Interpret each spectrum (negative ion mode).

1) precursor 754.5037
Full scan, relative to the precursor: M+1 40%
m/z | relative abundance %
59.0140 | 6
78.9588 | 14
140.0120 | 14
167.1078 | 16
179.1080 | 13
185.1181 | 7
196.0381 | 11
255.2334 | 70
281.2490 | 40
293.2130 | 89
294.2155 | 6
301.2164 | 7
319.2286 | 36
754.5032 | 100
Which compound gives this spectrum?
Ion C41H73NO9P-, likely [M-H]- of C41H74NO9P; structure open. Likely class: Glycerophospholipids. Observed at 7.7 min. Collision energy 28.
Assigned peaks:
m/z 754.5032 precursor
m/z 319.2286 C20H31O3-
m/z 293.2130 C18H29O3-
m/z 281.2490 C18H33O2-
m/z 255.2334 C16H31O2-
m/z 196.0381 C5H11NO5P-
m/z 185.1181 C10H17O3-
m/z 179.1080 C11H15O2-
m/z 167.1078 C10H15O2-
m/z 140.0120 C2H7NO4P-
m/z 78.9588 O3P-
m/z 59.0140 C2H3O2-

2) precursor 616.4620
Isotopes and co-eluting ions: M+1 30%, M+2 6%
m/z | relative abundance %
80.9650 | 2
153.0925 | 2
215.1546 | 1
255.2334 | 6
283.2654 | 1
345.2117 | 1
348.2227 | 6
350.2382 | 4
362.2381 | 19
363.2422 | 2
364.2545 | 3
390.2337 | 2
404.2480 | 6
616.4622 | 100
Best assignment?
Ion formula probably C34H66NO6S-. The call may need more than this one scan. Observed at 7.7 min. Collision energy 28.
Ranked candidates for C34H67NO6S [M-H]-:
Flavocristamide A, CC(C)CCCCCCCCCC=CC(O)C(CS(=O)(=O)O)NC(=O)CC(O)CCCCCCCCCCCC(C)C 0.22
CCCCCCCCCCCCC=CC(O)C(CS(=O)(=O)O)NC(=O)C(O)CCCCCCCCCCCCCCC 0.03
none of these 0.75
Assigned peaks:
m/z 616.4622 precursor
m/z 404.2480 C20H38NO5S-
m/z 390.2337 C19H36NO5S-
m/z 364.2545 C18H38NO4S-
m/z 362.2381 C18H36NO4S-
m/z 350.2382 C17H36NO4S-
m/z 348.2227 C17H34NO4S-
m/z 345.2117 C18H33O4S-
m/z 283.2654 C18H35O2-
m/z 255.2334 C16H31O2-
m/z 153.0925 C9H13O2-
m/z 80.9650 HO3S-

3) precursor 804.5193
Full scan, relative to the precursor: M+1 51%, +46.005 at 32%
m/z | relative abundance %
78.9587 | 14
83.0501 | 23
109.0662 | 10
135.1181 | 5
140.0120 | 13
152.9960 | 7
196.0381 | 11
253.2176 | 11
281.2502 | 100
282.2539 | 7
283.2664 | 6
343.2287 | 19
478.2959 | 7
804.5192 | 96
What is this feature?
Likely the lipid PE 40:7;O (C45H76NO9P, [M-H]-). Observed at 7.8 min. Collision energy 28.
Assigned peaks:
m/z 804.5192 precursor
m/z 343.2287 C22H31O3-
m/z 281.2502 C18H33O2-
m/z 253.2176 C16H29O2-
m/z 196.0381 C5H11NO5P-
m/z 152.9960 C3H6O5P-
m/z 140.0120 C2H7NO4P-
m/z 135.1181 C10H15-
m/z 109.0662 C7H9O-
m/z 83.0501 C5H7O-
m/z 78.9587 O3P-

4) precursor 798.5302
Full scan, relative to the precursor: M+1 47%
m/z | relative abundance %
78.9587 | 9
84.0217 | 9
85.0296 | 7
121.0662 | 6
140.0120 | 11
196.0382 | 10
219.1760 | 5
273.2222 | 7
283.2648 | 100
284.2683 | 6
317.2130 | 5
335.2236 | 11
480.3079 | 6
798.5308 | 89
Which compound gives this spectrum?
Likely the lipid PE 38:4;O2 (C43H78NO10P, [M-H]-). Observed at 7.8 min. Collision energy 28.
Assigned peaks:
m/z 798.5308 precursor
m/z 335.2236 C20H31O4-
m/z 317.2130 C20H29O3-
m/z 283.2648 C18H35O2-
m/z 273.2222 C19H29O-
m/z 219.1760 C15H23O-
m/z 196.0382 C5H11NO5P-
m/z 140.0120 C2H7NO4P-
m/z 121.0662 C8H9O-
m/z 85.0296 C4H5O2-
m/z 78.9587 O3P-

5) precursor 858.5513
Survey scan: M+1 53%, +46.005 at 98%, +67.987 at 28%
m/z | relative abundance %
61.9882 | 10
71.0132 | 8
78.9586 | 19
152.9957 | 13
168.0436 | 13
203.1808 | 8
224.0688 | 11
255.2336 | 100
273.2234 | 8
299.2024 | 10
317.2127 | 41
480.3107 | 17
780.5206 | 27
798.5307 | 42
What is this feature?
Ion formula probably C45H81NO12P-. Likely class: Glycerophospholipids. Observed at 7.8 min. Collision energy 28.
Assigned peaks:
m/z 798.5307 C43H77NO10P- loss of C2H4O2
m/z 780.5206 C43H75NO9P- loss of C2H6O3
m/z 480.3107 C23H47NO7P-
m/z 317.2127 C20H29O3-
m/z 299.2024 C20H27O2-
m/z 273.2234 C19H29O-
m/z 255.2336 C16H31O2-
m/z 224.0688 C7H15NO5P-
m/z 203.1808 C15H23-
m/z 168.0436 C4H11NO4P-
m/z 152.9957 C3H6O5P-
m/z 78.9586 O3P-
m/z 71.0132 C3H3O2-

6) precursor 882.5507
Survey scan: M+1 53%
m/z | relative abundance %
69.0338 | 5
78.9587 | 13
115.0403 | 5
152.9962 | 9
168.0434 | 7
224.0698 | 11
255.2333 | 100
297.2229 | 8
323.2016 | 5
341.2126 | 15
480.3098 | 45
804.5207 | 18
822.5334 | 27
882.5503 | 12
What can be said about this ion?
Ion C47H81NO12P-, likely [M+HCOO]- of C46H80NO10P; structure open. Likely class: Glycerophospholipids. Observed at 7.8 min. Collision energy 28.
Assigned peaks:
m/z 882.5503 precursor
m/z 822.5334 C45H77NO10P- loss of C2H4O2
m/z 804.5207 C45H75NO9P- loss of C2H6O3
m/z 480.3098 C23H47NO7P-
m/z 341.2126 C22H29O3-
m/z 323.2016 C22H27O2-
m/z 297.2229 C21H29O-
m/z 255.2333 C16H31O2-
m/z 224.0698 C7H15NO5P-
m/z 168.0434 C4H11NO4P-
m/z 152.9962 C3H6O5P-
m/z 115.0403 C5H7O3-
m/z 78.9587 O3P-
m/z 69.0338 C4H5O-

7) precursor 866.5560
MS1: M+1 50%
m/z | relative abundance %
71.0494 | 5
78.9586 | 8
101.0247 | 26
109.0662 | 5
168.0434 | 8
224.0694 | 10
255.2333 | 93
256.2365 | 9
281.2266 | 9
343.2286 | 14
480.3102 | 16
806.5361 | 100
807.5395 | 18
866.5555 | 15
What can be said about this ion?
Likely the lipid PC 38:6;O (C46H80NO9P, [M+HCOO]-). Observed at 7.9 min. Collision energy 28.
Assigned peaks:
m/z 866.5555 precursor
m/z 806.5361 C45H77NO9P- loss of C2H4O2
m/z 480.3102 C23H47NO7P-
m/z 343.2286 C22H31O3-
m/z 281.2266 C14H34O3P-
m/z 255.2333 C16H31O2-
m/z 224.0694 C7H15NO5P-
m/z 168.0434 C4H11NO4P-
m/z 109.0662 C7H9O-
m/z 101.0247 C4H5O3-
m/z 78.9586 O3P-
m/z 71.0494 C4H7O-

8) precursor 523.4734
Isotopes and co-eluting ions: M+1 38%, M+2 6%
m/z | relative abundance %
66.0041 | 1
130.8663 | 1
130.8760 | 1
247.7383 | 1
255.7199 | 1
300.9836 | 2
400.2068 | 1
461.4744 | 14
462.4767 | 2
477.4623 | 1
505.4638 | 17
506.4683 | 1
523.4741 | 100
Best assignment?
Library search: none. Ranked ion formulas (unconfirmed): C33H63O4- 0.96. If C33H63O4-: assigned ions: 505.4638 C33H61O3-, 461.4744 C32H61O-. Precursor loses H2O to 505.4638. Observed at 7.9 min. Collision energy 28.

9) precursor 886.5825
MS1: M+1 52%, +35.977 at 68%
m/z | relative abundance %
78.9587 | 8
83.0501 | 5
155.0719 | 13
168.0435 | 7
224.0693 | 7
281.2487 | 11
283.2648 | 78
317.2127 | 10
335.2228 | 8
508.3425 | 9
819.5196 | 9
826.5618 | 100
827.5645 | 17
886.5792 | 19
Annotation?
Likely the lipid PC 38:4;O2 (C46H84NO10P, [M+HCOO]-). Observed at 7.9 min. Collision energy 28.
Assigned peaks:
m/z 886.5792 precursor
m/z 826.5618 C45H81NO10P- loss of C2H4O2
m/z 819.5196 C46H76O10P- loss of CH9NO2
m/z 508.3425 C25H51NO7P-
m/z 335.2228 C20H31O4-
m/z 317.2127 C20H29O3-
m/z 283.2648 C18H35O2-
m/z 281.2487 C18H33O2-
m/z 224.0693 C7H15NO5P-
m/z 168.0435 C4H11NO4P-
m/z 155.0719 C8H11O3-
m/z 83.0501 C5H7O-
m/z 78.9587 O3P-

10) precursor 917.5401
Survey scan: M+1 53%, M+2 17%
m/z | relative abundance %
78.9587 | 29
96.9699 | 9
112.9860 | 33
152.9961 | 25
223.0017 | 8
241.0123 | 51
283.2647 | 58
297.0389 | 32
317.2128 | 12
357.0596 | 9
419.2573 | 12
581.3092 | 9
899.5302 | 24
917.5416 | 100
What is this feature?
Likely the lipid PI 38:4;O2 (C47H83O15P, [M-H]-). Observed at 7.9 min. Collision energy 28.
Assigned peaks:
m/z 917.5416 precursor
m/z 899.5302 C47H80O14P- loss of H2O
m/z 581.3092 C27H50O11P-
m/z 419.2573 C21H40O6P-
m/z 357.0596 C11H18O11P-
m/z 317.2128 C20H29O3-
m/z 297.0389 C9H14O9P-
m/z 283.2647 C18H35O2-
m/z 241.0123 C6H10O8P-
m/z 223.0017 C6H8O7P-
m/z 152.9961 C3H6O5P-
m/z 96.9699 H2O4P-
m/z 78.9587 O3P-

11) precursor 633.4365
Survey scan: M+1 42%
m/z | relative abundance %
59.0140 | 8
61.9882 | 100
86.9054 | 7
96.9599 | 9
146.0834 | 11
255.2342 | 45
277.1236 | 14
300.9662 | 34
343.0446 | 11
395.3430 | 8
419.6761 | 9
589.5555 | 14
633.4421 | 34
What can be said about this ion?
Ion formula probably C37H61O8-. This ion alone may not settle the call. Observed at 7.9 min. Collision energy 28.

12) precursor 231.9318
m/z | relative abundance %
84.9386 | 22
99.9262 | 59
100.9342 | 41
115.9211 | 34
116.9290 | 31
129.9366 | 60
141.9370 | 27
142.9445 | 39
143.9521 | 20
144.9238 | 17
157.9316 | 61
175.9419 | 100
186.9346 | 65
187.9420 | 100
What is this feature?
Reads as inorganic or metal-containing ion. Observed at 7.9 min. Collision energy 28.

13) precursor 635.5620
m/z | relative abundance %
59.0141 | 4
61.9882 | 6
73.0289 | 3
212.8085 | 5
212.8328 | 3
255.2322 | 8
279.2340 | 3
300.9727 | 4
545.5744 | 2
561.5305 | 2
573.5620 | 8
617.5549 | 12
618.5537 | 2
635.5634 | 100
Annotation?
Ion formula probably C40H75O5-. A better scan would help confirm this. The spectrum may be mixed. Observed at 7.9 min. Collision energy 28.

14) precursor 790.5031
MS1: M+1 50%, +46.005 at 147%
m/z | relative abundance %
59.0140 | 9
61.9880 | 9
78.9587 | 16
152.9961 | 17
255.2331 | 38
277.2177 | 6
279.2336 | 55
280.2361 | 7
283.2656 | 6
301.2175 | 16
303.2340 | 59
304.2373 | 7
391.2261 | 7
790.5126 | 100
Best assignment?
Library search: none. No formula scored well. Fragments with one fitting formula: 59.0140 C2H3O2-. Observed at 7.9 min. Collision energy 28.

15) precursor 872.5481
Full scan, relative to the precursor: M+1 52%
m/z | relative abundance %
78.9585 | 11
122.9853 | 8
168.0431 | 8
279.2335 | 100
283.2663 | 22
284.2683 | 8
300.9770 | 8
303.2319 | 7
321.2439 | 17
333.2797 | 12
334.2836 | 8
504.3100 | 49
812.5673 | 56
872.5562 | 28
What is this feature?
Ion C49H79NO10P-, likely [M+HCOO]- of C48H78NO8P; structure open. Likely class: Glycerophospholipids. A better scan would help confirm this. Observed at 8.0 min. Collision energy 28.
Assigned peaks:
m/z 872.5562 precursor
m/z 504.3100 C25H47NO7P-
m/z 333.2797 C22H37O2-
m/z 321.2439 C20H33O3-
m/z 300.9770 C10H6O9P-
m/z 279.2335 C18H31O2-
m/z 168.0431 C4H11NO4P-
m/z 122.9853 C2H4O4P-
m/z 78.9585 O3P-

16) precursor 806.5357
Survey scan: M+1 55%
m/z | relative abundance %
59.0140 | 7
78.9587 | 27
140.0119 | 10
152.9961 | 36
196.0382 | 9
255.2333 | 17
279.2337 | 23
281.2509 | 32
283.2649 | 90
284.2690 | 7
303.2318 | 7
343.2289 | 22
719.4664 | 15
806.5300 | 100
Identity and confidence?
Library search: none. No formula scored well. Fragments with one fitting formula: 59.0140 C2H3O2-. Observed at 8.0 min. Collision energy 28.

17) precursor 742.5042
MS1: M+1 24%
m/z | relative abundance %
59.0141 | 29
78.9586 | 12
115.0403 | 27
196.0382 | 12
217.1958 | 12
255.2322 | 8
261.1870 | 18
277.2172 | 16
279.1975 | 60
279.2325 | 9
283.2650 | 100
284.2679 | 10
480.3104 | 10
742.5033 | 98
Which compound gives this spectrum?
Ion C40H73NO9P-, likely [M-H]- of C40H74NO9P; structure open. Likely class: Glycerophospholipids. A better scan would help confirm this. Observed at 8.1 min. Collision energy 28.
Ranked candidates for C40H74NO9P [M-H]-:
CCCCCC=CCC=CCCCCCCCC(=O)OC(COC(=O)CCCCCCCCCCCCCCC)COP(=O)(O)OCCNC=O (in silico) 0.11
none of these 0.89
Assigned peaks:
m/z 742.5033 precursor
m/z 480.3104 C23H47NO7P-
m/z 283.2650 C18H35O2-
m/z 279.2325 C18H31O2-
m/z 279.1975 C17H27O3-
m/z 277.2172 C18H29O2-
m/z 261.1870 C17H25O2-
m/z 217.1958 C16H25-
m/z 196.0382 C5H11NO5P-
m/z 115.0403 C5H7O3-
m/z 78.9586 O3P-
m/z 59.0141 C2H3O2-

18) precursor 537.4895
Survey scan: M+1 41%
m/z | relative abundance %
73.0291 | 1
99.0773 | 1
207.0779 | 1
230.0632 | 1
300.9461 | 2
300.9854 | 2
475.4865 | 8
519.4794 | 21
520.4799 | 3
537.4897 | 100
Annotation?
Ion formula C34H65O4-; adduct and structure open. A better scan would help confirm this. Observed at 8.1 min. Collision energy 28.
Assigned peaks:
m/z 537.4897 precursor
m/z 519.4794 C34H63O3- loss of H2O
m/z 73.0291 C3H5O2-

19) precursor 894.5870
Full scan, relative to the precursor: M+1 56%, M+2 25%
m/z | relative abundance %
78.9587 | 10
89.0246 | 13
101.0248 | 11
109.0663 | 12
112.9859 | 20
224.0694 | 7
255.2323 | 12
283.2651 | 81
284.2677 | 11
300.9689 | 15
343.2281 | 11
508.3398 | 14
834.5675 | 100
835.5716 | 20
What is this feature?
Likely the lipid PC 40:6;O (C48H84NO9P, [M+HCOO]-). Observed at 8.2 min. Collision energy 28.
Assigned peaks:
m/z 834.5675 C47H81NO9P- loss of C2H4O2
m/z 508.3398 C25H51NO7P-
m/z 343.2281 C22H31O3-
m/z 283.2651 C18H35O2-
m/z 224.0694 C7H15NO5P-
m/z 109.0663 C7H9O-
m/z 101.0248 C4H5O3-
m/z 89.0246 C3H5O3-
m/z 78.9587 O3P-

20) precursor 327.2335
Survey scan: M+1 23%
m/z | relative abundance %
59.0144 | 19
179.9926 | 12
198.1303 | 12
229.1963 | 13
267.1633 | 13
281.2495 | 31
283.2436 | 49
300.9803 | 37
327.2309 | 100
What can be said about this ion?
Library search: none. No formula scored well. Precursor loses CO2 to 283.2436. Fragments with one fitting formula: 59.0144 C2H3O2-. Observed at 8.3 min. Collision energy 28.

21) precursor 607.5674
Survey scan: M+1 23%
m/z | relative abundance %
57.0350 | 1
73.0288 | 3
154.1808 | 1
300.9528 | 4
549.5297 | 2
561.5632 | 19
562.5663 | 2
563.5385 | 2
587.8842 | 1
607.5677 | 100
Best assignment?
Ion formula probably C39H75O4-. A better scan would help confirm this. Observed at 8.4 min. Collision energy 28.
Assigned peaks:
m/z 607.5677 precursor
m/z 561.5632 C38H73O2- loss of CH2O2
m/z 73.0288 C3H5O2-
m/z 57.0350 C3H5O-

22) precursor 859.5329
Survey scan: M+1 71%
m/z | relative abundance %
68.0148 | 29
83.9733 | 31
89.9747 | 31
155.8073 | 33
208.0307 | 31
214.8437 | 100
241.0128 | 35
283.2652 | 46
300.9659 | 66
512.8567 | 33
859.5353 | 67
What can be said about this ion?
Ion formula C45H80O13P-; adduct and structure open. A better scan would help confirm this. Some main peaks are unassigned, so the spectrum may be mixed. Observed at 8.5 min. Collision energy 28.

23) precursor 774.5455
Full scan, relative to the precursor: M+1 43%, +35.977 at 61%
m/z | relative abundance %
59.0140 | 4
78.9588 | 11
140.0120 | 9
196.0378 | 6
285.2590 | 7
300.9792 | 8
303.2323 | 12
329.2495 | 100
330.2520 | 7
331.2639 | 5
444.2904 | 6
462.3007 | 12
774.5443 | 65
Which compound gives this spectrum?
Tentatively the lipid PE O-40:7 (C45H78NO7P, [M-H]-). Observed at 8.7 min. Collision energy 28.
Assigned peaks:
m/z 774.5443 precursor
m/z 462.3007 C23H45NO6P-
m/z 444.2904 C23H43NO5P-
m/z 331.2639 C22H35O2-
m/z 329.2495 C22H33O2-
m/z 303.2323 C20H31O2-
m/z 285.2590 C21H33-
m/z 196.0378 C5H11NO5P-
m/z 140.0120 C2H7NO4P-
m/z 78.9588 O3P-
m/z 59.0140 C2H3O2-

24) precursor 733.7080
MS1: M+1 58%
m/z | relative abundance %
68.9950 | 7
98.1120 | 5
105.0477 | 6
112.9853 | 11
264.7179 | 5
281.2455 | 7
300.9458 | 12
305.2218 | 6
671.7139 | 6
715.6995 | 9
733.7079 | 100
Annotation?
Ion formula C48H93O4-; adduct and structure open. A better scan would help confirm this. Observed at 9.2 min. Collision energy 28.

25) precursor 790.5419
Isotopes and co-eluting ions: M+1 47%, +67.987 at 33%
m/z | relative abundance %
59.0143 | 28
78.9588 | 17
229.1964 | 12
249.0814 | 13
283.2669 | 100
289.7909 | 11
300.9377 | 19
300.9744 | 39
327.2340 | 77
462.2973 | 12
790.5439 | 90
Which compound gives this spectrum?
Ion formula C45H77NO8P-; adduct and structure open. Observed at 9.2 min. Collision energy 28.

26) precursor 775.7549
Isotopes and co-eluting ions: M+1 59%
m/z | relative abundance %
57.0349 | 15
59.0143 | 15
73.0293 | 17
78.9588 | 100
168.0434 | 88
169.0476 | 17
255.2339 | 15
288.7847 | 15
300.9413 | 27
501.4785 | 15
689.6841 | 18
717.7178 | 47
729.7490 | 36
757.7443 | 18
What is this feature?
Ion formula probably C51H99O4-. A better scan would help confirm this. Observed at 9.3 min. Collision energy 28.

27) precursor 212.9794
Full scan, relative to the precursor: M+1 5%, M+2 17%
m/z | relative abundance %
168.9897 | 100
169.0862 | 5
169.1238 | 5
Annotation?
Tentatively PFBA, O=C(O)C(F)(F)C(F)(F)C(F)(F)F (C4HF7O2, [M-H]-). Likely class: Alkyl halides. Observed at 9.5 min. Collision energy 28.
Ranked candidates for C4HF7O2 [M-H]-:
PFBA, O=C(O)C(F)(F)C(F)(F)C(F)(F)F 0.58
none of these 0.42
Assigned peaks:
m/z 168.9897 C3F7- loss of CO2

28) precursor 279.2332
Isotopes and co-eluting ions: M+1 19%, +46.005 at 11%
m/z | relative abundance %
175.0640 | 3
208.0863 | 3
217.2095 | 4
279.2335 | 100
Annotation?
Ion formula probably C18H31O2-. Possibly formed in the source. Observed at 9.6 min. Collision energy 28.

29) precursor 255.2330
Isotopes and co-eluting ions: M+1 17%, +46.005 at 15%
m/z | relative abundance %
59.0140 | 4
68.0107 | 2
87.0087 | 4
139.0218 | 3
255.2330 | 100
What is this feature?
Ion C16H31O2-, likely [M-H]- of C16H32O2; structure open. Observed at 9.6 min. Collision energy 28.

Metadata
Sample origin: Mus musculus
Mass spectrometer: Thermo Q Exactive HF hybrid Orbitrap
Medium: standard chow diet
Material: liver
Study: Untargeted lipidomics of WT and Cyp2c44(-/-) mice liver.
